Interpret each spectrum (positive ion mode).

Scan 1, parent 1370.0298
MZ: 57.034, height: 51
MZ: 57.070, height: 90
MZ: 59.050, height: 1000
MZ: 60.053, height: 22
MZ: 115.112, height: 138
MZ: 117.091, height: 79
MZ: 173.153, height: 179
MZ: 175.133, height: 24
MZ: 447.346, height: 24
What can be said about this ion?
Low-mass fragments fit 173.153 C10H21O2+, 117.091 C6H13O2+, 115.112 C7H15O+, 59.050 C3H7O+, 57.070 C4H9+, 57.034 C3H5O+. Eluted at 563 s.

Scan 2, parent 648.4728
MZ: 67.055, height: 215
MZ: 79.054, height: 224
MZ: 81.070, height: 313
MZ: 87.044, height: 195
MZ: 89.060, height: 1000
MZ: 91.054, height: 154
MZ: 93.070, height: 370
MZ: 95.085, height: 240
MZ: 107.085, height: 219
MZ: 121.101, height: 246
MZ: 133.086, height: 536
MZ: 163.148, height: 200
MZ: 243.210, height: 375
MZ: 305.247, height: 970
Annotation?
Low-mass fragments fit 163.148 C12H19+, 121.101 C9H13+, 107.085 C8H11+, 95.085 C7H11+, 93.070 C7H9+, 91.054 C7H7+, 89.060 C4H9O2+, 87.044 C4H7O2+, 81.070 C6H9+, 79.054 C6H7+, 67.055 C5H7+. Often a marker: 91.054 (benzyl or tropylium), 89.060 (polyethylene glycol unit); isomers are possible. Eluted at 435 s.

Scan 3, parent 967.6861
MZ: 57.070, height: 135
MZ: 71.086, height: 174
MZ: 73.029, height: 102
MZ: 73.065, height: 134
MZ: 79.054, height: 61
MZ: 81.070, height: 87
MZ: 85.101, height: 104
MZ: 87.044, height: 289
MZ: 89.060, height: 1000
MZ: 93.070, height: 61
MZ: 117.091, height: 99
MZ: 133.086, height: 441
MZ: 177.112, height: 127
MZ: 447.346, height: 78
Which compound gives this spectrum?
Low-mass fragments fit 117.091 C6H13O2+, 93.070 C7H9+, 89.060 C4H9O2+, 87.044 C4H7O2+, 85.101 C6H13+, 81.070 C6H9+, 79.054 C6H7+, 73.065 C4H9O+, 73.029 C3H5O2+, 71.086 C5H11+, 57.070 C4H9+. Often a marker: 89.060 (polyethylene glycol unit); isomers are possible. Eluted at 493 s.

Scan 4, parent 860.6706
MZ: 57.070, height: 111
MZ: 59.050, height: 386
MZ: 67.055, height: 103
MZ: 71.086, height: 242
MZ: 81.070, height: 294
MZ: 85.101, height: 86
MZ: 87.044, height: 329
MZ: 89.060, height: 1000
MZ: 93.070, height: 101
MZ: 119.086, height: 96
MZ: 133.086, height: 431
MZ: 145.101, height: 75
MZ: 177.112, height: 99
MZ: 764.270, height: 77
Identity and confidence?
Tentative composition C44H94NO14+. Eluted at 526 s.
Peak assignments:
- 177.112 C8H17O4+
- 145.101 C11H13+
- 119.086 C9H11+
- 93.070 C7H9+
- 89.060 C4H9O2+
- 87.044 C4H7O2+
- 85.101 C6H13+
- 81.070 C6H9+
- 71.086 C5H11+
- 67.055 C5H7+
- 59.050 C3H7O+
- 57.070 C4H9+
Candidates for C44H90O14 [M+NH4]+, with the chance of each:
- 0.29 CCCCCCCCCCCCCCCCCCOCCOCCOCCOCCOCCOCCOCCOCCOCCOCCOCCOCCOCCO
- 0.71 none of these

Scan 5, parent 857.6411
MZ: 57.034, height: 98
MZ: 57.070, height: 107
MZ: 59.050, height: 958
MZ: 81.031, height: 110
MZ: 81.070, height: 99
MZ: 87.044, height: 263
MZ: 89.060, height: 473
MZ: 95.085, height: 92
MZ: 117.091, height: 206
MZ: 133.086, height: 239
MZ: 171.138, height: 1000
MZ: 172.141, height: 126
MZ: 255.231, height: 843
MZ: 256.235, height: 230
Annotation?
Likely formula C44H86O14 ([M+NH4]+, ion C44H90NO14+). What was isolated is the M+1 isotope of that ion. Eluted at 532 s.

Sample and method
Organism or sample type: Homo sapiens
Acquired on: Q Exactive
Study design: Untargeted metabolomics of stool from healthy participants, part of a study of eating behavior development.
Material: stool
Clinical group: healthy
Method: C18 RP-UHPLC, Q Exactive, positive mode
Extract: ethanol-water (9:1)
Dataset: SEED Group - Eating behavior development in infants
